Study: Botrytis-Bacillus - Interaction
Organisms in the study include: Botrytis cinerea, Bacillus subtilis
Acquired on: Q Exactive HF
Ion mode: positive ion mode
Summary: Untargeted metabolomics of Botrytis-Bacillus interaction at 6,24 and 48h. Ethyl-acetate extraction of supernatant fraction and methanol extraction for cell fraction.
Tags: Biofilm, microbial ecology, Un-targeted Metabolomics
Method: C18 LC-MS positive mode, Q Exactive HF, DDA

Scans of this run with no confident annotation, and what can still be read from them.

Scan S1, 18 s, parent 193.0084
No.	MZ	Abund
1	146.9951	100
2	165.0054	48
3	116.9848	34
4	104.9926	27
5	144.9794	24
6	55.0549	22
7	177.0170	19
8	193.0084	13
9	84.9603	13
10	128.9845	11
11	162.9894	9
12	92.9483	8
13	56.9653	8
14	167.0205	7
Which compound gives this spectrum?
Unknown.

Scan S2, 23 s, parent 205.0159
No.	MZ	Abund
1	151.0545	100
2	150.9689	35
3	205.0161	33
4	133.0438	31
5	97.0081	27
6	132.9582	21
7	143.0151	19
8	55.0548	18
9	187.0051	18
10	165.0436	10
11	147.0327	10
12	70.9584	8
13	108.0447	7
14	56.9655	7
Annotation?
Precursor loses H2O to 187.0051. By mass alone: 55.0548 C4H7+.

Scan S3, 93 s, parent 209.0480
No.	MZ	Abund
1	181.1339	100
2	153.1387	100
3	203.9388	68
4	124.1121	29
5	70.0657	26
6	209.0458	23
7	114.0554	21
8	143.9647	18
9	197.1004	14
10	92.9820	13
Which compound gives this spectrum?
By mass alone: 70.0657 C4H8N+. Possible markers: 70.0657 (proline immonium).

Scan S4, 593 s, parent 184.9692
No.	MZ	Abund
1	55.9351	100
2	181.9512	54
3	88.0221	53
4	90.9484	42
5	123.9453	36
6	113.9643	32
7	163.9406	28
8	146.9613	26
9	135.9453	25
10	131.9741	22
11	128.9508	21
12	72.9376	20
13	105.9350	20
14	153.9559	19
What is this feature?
Reads as inorganic or metal-containing ion. Confidence 0.80.
